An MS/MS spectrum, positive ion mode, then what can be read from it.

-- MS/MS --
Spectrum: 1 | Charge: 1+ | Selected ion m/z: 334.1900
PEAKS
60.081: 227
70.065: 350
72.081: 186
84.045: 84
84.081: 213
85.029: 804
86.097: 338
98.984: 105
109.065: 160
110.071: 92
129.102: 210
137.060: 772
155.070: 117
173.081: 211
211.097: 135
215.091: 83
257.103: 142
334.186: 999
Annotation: By mass alone: 155.070 C8H11O3+, 129.102 C6H13N2O+, 110.071 C5H8N3+, 109.065 C7H9O+, 86.097 C5H12N+, 85.029 C4H5O2+, 84.081 C5H10N+, 84.045 C4H6NO+, 72.081 C4H10N+, 70.065 C4H8N+, 60.081 C3H10N+. Retention 0.4 min.

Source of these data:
Species: Mus musculus
Acquired on: Q Exactive
Preparation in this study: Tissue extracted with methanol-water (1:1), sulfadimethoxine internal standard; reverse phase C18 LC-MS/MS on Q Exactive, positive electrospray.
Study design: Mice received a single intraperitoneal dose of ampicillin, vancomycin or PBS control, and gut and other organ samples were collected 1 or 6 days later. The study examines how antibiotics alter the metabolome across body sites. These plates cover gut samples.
Material: duodenum
Extract: methanol-water (1:1)
Method: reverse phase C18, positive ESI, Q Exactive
Study: ABX 3D Mouse Plates 1-16
Repository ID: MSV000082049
